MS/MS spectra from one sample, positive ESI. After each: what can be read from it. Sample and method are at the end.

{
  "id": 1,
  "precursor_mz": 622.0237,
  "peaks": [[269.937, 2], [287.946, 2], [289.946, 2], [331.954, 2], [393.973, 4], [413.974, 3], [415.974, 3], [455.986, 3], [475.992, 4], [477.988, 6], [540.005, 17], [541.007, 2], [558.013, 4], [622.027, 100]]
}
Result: Likely inorganic or metal-containing ion. This scan alone may not settle the call. Confidence 0.78. Observed at 69 s.

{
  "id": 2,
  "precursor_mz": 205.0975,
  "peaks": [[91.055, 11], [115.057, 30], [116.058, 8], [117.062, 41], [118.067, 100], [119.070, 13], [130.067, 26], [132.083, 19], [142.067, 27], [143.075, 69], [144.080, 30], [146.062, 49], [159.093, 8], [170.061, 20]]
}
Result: Likely Tryptophan, NC(Cc1c[nH]c2ccccc12)C(=O)O (C11H12N2O2, [M+H]+). Likely class: Indoles and derivatives. Confidence 0.72. Observed at 70 s.
Fragment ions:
91.055 = C7H7+
118.067 = C8H8N+ from *c1c[nH]c2ccccc12
130.067 = C9H8N+ indolylmethyl (quinolinium)
132.083 = C9H10N+ from *Cc1c[nH]c2ccccc12
142.067 = C10H8N+ (loss of CH5NO2)
146.062 = C9H8NO+ (loss of C2H5NO)
159.093 = C10H11N2+ tryptophan immonium
170.061 = C11H8NO+ (loss of H2O + NH3)
Ranked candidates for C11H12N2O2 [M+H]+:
Tryptophan, NC(Cc1c[nH]c2ccccc12)C(=O)O: 0.72
something else: 0.28

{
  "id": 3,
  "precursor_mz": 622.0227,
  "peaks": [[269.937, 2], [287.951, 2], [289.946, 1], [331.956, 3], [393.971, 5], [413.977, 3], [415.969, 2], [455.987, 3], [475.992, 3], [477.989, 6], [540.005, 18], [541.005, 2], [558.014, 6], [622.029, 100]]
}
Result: Likely inorganic or metal-containing ion. This scan alone may not settle the call. Confidence 0.74. Observed at 103 s.

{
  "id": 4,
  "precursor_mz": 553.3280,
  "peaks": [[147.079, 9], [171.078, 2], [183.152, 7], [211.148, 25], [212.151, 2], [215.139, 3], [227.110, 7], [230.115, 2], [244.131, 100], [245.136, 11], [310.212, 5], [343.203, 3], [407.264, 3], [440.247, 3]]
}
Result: Ion formula probably C26H45N6O7+. Confidence 0.54. Observed at 149 s.
Fragment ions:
147.079 = C5H11N2O3+
183.152 = C10H19N2O+
244.131 = C10H18N3O4+
Ranked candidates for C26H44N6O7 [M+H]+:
CC(C)CC(N)C(=O)N1CCCC1C(=O)NC(C(=O)N1CCCC1C(=O)NC(CCC(N)=O)C(=O)O)C(C)C: 0.22
something else: 0.78

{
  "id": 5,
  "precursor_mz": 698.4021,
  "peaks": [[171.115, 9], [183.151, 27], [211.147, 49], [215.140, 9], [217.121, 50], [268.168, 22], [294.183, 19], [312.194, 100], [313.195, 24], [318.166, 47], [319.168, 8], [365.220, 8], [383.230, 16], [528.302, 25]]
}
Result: C32H56N7O10+; most likely C32H55N7O10 as [M+H]+. No structure assigned. This scan alone may not settle the call. Confidence 0.80. Observed at 150 s.
Fragment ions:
171.115 = C8H15N2O2+
183.151 = C10H19N2O+
215.140 = C10H19N2O3+
294.183 = C15H24N3O3+

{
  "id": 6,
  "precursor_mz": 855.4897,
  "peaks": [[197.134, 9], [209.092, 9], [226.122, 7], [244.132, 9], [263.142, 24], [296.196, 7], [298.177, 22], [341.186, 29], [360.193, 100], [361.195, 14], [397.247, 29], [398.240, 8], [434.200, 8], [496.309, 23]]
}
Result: Ion formula probably C43H67N8O10+. Confidence 0.72. Observed at 232 s.
Fragment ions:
197.134 = C15H17+
Ranked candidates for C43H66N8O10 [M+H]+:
CC(C)C(NC(=O)C(NC(=O)C1CCCN1C(=O)C(N)C(C)O)C(C)C)C(=O)NC(C(=O)N1CCCC1C(=O)N1CCCC1C(=O)NC(Cc1ccccc1)C(=O)O)C(C)C: 0.16
something else: 0.84

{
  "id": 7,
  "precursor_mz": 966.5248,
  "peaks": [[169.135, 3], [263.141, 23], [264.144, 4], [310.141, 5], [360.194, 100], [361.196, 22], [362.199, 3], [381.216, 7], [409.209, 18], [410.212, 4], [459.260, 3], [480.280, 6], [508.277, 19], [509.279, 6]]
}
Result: Ion formula probably C48H72N9O12+. This scan alone may not settle the call. Confidence 0.65. Observed at 247 s.

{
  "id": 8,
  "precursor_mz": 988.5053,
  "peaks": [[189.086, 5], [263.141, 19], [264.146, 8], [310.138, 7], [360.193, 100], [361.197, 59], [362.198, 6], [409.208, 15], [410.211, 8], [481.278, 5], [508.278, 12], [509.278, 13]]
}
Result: Ion formula probably C48H71N9NaO12+. Another ion of the same compound would help confirm this. Confidence 0.66. Observed at 250 s.

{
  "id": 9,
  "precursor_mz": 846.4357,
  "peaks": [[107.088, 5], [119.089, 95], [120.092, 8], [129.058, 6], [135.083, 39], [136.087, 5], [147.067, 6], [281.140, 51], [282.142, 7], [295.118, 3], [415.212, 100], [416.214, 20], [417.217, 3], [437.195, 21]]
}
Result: Ion formula probably C48H64NO12+. Another ion of the same compound would help confirm this. Confidence 0.64. Observed at 366 s.
Fragment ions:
135.083 = C9H11O+
147.067 = C6H11O4+
281.140 = C15H21O5+

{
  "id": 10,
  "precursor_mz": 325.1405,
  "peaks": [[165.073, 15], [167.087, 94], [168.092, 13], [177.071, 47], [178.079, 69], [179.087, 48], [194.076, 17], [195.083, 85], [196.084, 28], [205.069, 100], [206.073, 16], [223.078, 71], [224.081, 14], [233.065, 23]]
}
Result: C20H21O4+; most likely C20H20O4 as [M+H]+. No structure assigned. This scan alone may not settle the call. Confidence 0.70. Observed at 424 s.
Fragment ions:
165.073 = C13H9+
167.087 = C13H11+
177.071 = C14H9+
179.087 = C14H11+
195.083 = C14H11O+
223.078 = C15H11O2+
Ranked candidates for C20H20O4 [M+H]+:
diethyl (E)-2,3-diphenylbut-2-enedioate, CCOC(=O)C(=C(C(=O)OCC)c1ccccc1)c1ccccc1: 0.24
something else: 0.76

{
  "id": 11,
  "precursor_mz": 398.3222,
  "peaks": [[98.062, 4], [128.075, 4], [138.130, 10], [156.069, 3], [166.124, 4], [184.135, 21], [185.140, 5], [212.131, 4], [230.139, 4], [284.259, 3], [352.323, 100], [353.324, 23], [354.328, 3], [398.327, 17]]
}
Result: Ion formula probably C23H44NO4+. Confidence 0.75. Observed at 434 s.
Fragment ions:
138.130 = C9H16N+
184.135 = C10H18NO2+
212.131 = C11H18NO3+
230.139 = C11H20NO4+
352.323 = C22H42NO2+ (loss of CH2O2)
398.327 = C23H44NO4+ precursor

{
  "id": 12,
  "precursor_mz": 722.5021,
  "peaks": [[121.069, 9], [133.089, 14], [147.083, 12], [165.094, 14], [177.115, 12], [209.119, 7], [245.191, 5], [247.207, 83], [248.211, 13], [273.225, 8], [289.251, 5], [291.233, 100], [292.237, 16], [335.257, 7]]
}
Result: Tentatively CCCCCCCCCc1ccc(OCCOCCOCCOCCOCCOCCOCCOCCOCCOCCOCCO)cc1 or a related isomer (C37H68O12, [M+NH4]+). Likely class: Phenol ethers. This scan alone may not settle the call. Confidence 0.51. Observed at 454 s.
Fragment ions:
147.083 = C10H11O+
177.115 = C8H17O4+
209.119 = C12H17O3+
245.191 = C17H25O+
247.207 = C17H27O+
273.225 = C19H29O+
289.251 = C20H33O+
291.233 = C19H31O2+
335.257 = C21H35O3+
Ranked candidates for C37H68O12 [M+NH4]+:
CCCCCCCCCc1ccc(OCCOCCOCCOCCOCCOCCOCCOCCOCCOCCOCCO)cc1: 0.35
CCC(C)CCC(CC)c1ccc(OCCOCCOCCOCCOCCOCCOCCOCCOCCOCCOCCO)cc1: 0.03
something else: 0.62

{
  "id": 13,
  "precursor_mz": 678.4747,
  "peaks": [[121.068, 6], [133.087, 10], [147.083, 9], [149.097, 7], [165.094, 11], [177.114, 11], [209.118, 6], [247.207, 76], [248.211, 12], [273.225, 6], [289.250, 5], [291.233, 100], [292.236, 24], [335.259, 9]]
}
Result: Ion formula probably C35H68NO11+. This scan alone may not settle the call. Confidence 0.73. Observed at 456 s.
Fragment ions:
133.087 = C6H13O3+
147.083 = C10H11O+
149.097 = C10H13O+
177.114 = C8H17O4+
209.118 = C12H17O3+
247.207 = C17H27O+
273.225 = C19H29O+
291.233 = C19H31O2+
335.259 = C21H35O3+
Ranked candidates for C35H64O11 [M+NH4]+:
CCCCCCCCCc1ccc(OCCOCCOCCOCCOCCOCCOCCOCCOCCOCCO)cc1: 0.17
CCCCCCC(C)(C)c1ccc(OCCOCCOCCOCCOCCOCCOCCOCCOCCOCCO)cc1: 0.10
something else: 0.73

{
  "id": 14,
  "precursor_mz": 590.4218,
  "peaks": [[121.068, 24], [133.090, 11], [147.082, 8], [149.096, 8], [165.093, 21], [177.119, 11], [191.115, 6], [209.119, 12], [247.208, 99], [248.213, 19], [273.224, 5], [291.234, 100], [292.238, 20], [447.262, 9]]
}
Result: Tentatively CCCCCCCCCc1ccc(OCCOCCOCCOCCOCCOCCOCCOCCO)cc1 or a related isomer (C31H56O9, [M+NH4]+). Likely class: Benzene and substituted derivatives. Confidence 0.52. Observed at 458 s.
Fragment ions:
147.082 = C10H11O+
149.096 = C10H13O+
165.093 = C10H13O2+
209.119 = C12H17O3+
247.208 = C17H27O+
273.224 = C19H29O+
291.234 = C19H31O2+
447.262 = C22H39O9+
Ranked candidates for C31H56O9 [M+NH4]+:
CCCCCCC(C)(C)c1ccc(OCCOCCOCCOCCOCCOCCOCCOCCO)cc1: 0.19
CCCCCCCCCc1ccc(OCCOCCOCCOCCOCCOCCOCCOCCO)cc1: 0.19
something else: 0.62

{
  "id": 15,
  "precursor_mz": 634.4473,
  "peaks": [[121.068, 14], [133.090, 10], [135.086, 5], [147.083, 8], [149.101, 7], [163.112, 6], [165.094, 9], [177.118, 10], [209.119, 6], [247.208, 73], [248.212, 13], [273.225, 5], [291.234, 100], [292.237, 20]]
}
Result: Likely Nonoxynol-9, CCCCCCCCCc1ccc(OCCOCCOCCOCCOCCOCCOCCOCCOCCO)cc1 (C33H60O10, [M+NH4]+). Likely class: Phenol ethers. Confidence 0.72. Observed at 459 s.
Fragment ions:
147.083 = C10H11O+
163.112 = C11H15O+
165.094 = C10H13O2+
209.119 = C12H17O3+
247.208 = C17H27O+ from *CCOc1ccc(CCCCCCCCC)cc1
273.225 = C19H29O+
291.234 = C19H31O2+ from *CCOCCOc1ccc(CCCCCCCCC)cc1
Ranked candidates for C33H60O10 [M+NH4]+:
Nonoxynol-9, CCCCCCCCCc1ccc(OCCOCCOCCOCCOCCOCCOCCOCCOCCO)cc1: 0.72
CCC(C)CCC(CC)c1ccc(OCCOCCOCCOCCOCCOCCOCCOCCOCCO)cc1: 0.07
CCCCCCC(C)(C)c1ccc(OCCOCCOCCOCCOCCOCCOCCOCCOCCO)cc1: 0.05
CCC(C)CC(C)(CC)c1ccc(OCCOCCOCCOCCOCCOCCOCCOCCOCCO)cc1: 0.04
something else: 0.12

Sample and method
Species: Xanthomonas retroflexus and Paenibacillus amylolyticus
MS platform: microTOF LC
Preparation in this study: Agar plugs extracted with methanol, butanol and ethyl acetate, pooled, dried and redissolved in 20% methanol. Kinetex C18 column, water/acetonitrile with formic acid gradient, micrOTOF-Q II, positive ESI, data-dependent MS/MS.
Time: 24 h
Medium: 50% tryptic soy agar
Treatment: co-culture interaction zone
Extract: pooled methanol, butanol and ethyl acetate
Project: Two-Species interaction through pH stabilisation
Tags: Metabolomics, Bacteria
